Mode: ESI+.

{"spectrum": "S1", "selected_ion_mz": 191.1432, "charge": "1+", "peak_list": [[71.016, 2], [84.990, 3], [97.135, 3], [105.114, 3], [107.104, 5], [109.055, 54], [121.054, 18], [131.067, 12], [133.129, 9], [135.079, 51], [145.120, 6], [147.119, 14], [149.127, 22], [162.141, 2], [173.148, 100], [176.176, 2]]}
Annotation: Best ion formula, uncertain: C13H19O+. The call may need more than this one scan. Much of the strong signal is not assigned to this ion. Observed at 1864 s. Energy setting: 35.

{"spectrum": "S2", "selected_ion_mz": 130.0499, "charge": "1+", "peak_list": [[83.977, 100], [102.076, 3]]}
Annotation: Best ion formula, uncertain: C5H8NO3+. This scan alone may not settle the call. Much of the strong signal is not assigned to this ion. Observed at 1884 s. Energy setting: 35.

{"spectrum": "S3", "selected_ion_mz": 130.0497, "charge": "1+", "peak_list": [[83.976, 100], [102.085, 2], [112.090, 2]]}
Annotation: Best ion formula, uncertain: C5H8NO3+. This scan alone may not settle the call. Much of the strong signal is not assigned to this ion. Observed at 1887 s. Energy setting: 35.

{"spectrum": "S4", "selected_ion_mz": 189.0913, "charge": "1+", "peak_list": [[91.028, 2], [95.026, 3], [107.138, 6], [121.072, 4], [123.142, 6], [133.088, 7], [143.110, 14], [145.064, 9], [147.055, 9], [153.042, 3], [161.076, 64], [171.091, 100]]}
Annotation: Best ion formula, uncertain: C12H13O2+. This scan alone may not settle the call. Much of the strong signal is not assigned to this ion. Observed at 1793 s. Energy setting: 35.

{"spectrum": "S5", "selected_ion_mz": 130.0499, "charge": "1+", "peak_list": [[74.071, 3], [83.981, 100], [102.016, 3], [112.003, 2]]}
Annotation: Best ion formula, uncertain: C5H8NO3+. Much of the strong signal is not assigned to this ion. Observed at 1685 s. Energy setting: 35.

{"spectrum": "S6", "selected_ion_mz": 247.1691, "charge": "1+", "peak_list": [[95.127, 6], [147.141, 7], [153.144, 6], [159.169, 8], [163.014, 9], [169.084, 6], [171.190, 7], [173.181, 31], [175.187, 17], [177.191, 8], [185.159, 55], [191.134, 22], [201.134, 33], [203.218, 6], [205.128, 14], [211.149, 85, "C16H19+ (2 H2O lost)"], [219.231, 10], [229.158, 100, "C16H21O+ (H2O lost)"]]}
Annotation: Best ion formula, uncertain: C16H23O2+. Estimated probability 0.54. Observed at 1656 s. Energy setting: 35.

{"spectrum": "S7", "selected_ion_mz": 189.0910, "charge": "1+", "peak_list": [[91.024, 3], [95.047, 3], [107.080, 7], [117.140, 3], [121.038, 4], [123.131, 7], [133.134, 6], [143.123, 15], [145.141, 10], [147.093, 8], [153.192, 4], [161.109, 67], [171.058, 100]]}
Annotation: Best ion formula, uncertain: C12H13O2+. This scan alone may not settle the call. Much of the strong signal is not assigned to this ion. Observed at 1791 s. Energy setting: 35.

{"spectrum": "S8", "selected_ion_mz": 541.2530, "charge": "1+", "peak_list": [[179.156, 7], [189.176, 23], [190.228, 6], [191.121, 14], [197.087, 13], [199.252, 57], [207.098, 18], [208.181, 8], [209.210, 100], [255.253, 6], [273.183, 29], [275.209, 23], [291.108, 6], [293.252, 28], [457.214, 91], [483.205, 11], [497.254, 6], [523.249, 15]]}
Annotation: Best ion formula, uncertain: C29H35FN3O6+. The selected precursor is its M+1 isotope peak. Observed at 1747 s. Energy setting: 35.

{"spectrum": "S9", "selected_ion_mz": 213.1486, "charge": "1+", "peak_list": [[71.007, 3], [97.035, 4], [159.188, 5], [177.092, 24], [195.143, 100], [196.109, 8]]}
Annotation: Best ion formula, uncertain: C12H21O3+. This scan alone may not settle the call. Much of the strong signal is not assigned to this ion. Observed at 1878 s. Energy setting: 35.

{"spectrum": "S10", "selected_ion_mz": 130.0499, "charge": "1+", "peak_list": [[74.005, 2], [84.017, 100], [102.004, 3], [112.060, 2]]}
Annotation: Best ion formula, uncertain: C5H8NO3+. Much of the strong signal is not assigned to this ion. Observed at 1881 s. Energy setting: 35.

{"spectrum": "S11", "selected_ion_mz": 130.0499, "charge": "1+", "peak_list": [[74.018, 3], [84.007, 100, "C3H2NO2+ (C2H6O lost)"], [102.014, 3], [111.978, 2]]}
Annotation: Best ion formula, uncertain: C5H8NO3+. Estimated probability 0.65. Observed at 1675 s. Energy setting: 35.

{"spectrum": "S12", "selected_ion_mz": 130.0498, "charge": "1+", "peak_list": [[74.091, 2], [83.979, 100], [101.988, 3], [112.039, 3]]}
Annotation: Best ion formula, uncertain: C5H8NO3+. This scan alone may not settle the call. Much of the strong signal is not assigned to this ion. Observed at 1683 s. Energy setting: 35.

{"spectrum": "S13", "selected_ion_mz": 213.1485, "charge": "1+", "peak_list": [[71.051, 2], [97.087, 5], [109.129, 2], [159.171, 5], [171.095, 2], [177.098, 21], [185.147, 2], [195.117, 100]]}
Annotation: Best ion formula, uncertain: C12H21O3+. This scan alone may not settle the call. Much of the strong signal is not assigned to this ion. Observed at 1874 s. Energy setting: 35.

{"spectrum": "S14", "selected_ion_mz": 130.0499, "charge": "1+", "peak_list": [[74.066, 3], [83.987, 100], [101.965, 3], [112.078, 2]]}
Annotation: Best ion formula, uncertain: C5H8NO3+. Much of the strong signal is not assigned to this ion. Observed at 1669 s. Energy setting: 35.

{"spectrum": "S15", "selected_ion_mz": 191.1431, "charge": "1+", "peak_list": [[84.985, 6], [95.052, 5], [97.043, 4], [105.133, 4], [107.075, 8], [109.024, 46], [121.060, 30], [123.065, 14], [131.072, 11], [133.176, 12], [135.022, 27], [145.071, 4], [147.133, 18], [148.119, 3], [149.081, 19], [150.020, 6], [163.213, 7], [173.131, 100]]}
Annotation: Best ion formula, uncertain: C13H19O+. The call may need more than this one scan. Much of the strong signal is not assigned to this ion. Observed at 1874 s. Energy setting: 35.

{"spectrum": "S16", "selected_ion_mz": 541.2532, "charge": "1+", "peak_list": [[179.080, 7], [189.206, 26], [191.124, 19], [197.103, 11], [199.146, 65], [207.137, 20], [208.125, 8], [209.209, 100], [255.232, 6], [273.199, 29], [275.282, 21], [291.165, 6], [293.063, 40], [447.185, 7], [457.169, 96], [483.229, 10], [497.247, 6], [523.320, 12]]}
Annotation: Best ion formula, uncertain: C29H35FN3O6+. The selected precursor is its M+1 isotope peak. Estimated probability 0.72. Observed at 1739 s. Energy setting: 35.

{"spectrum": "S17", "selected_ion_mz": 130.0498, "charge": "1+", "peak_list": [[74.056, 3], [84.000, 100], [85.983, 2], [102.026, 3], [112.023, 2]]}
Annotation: Best ion formula, uncertain: C5H8NO3+. This scan alone may not settle the call. Much of the strong signal is not assigned to this ion. Observed at 1667 s. Energy setting: 35.

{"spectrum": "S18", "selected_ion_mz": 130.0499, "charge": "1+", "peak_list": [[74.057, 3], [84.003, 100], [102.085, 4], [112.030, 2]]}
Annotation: Best ion formula, uncertain: C5H8NO3+. This scan alone may not settle the call. Much of the strong signal is not assigned to this ion. Observed at 1672 s. Energy setting: 35.

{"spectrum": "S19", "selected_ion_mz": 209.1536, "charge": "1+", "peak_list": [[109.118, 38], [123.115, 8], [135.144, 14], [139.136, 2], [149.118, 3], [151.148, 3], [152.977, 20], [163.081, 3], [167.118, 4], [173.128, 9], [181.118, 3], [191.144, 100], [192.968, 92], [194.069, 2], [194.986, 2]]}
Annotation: Best ion formula, uncertain: C13H21O2+. The call may need more than this one scan. Much of the strong signal is not assigned to this ion. Observed at 1872 s. Energy setting: 35.

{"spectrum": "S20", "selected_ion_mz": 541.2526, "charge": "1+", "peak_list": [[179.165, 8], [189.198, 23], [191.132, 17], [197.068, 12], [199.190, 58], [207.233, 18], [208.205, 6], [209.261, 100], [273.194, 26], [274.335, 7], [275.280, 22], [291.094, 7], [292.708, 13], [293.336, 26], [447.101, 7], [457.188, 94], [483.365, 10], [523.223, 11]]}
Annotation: Best ion formula, uncertain: C29H35FN3O6+. The selected precursor is its M+1 isotope peak. Observed at 1743 s. Energy setting: 35.

{"spectrum": "S21", "selected_ion_mz": 539.2485, "charge": "1+", "peak_list": [[255.211, 3], [273.153, 14], [291.085, 100, "C15H15O6+"], [503.117, 5], [520.818, 8]]}
Annotation: Best ion formula, uncertain: C27H39O11+. Estimated probability 0.58. Observed at 1566 s. Energy setting: 35.

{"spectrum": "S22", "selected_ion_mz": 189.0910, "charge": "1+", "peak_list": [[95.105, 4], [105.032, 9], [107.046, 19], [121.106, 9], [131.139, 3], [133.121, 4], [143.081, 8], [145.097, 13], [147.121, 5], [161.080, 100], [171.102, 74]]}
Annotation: Best ion formula, uncertain: C12H13O2+. The call may need more than this one scan. Much of the strong signal is not assigned to this ion. Observed at 1818 s. Energy setting: 35.

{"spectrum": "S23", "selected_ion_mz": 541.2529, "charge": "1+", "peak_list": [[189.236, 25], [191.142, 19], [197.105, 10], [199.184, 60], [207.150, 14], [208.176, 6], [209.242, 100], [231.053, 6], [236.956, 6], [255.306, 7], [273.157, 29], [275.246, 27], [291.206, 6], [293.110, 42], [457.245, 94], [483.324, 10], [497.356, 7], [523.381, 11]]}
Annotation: Best ion formula, uncertain: C29H35FN3O6+. The selected precursor is its M+1 isotope peak. Observed at 1745 s. Energy setting: 35.

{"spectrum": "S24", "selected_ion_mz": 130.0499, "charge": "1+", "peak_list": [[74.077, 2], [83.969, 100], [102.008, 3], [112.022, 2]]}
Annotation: Best ion formula, uncertain: C5H8NO3+. Much of the strong signal is not assigned to this ion. Observed at 1880 s. Energy setting: 35.

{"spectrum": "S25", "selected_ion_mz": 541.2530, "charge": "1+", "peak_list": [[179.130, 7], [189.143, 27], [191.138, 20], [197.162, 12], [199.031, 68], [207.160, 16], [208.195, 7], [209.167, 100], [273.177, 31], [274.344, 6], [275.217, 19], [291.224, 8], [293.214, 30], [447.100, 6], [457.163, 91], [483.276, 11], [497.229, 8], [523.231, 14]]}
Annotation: [M+H]+ of C29H34FN3O6, probably Palonidipine, COC(=O)C1=C(C)NC(C)=C(C(=O)OCC(C)(C)CN(C)Cc2ccccc2)C1c1cc([N+](=O)[O-])ccc1F. The selected precursor is its M+1 isotope peak. Estimated probability 0.77. Observed at 1749 s. Energy setting: 35.

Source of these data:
Listed for the study as a whole: Physcomitrium patens, blank sample
Mass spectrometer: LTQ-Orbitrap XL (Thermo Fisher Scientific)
Run details: treatment: 18O treatment; tissue: gametophore; strain: Gransden; organism: Physcomitrium patens
Project: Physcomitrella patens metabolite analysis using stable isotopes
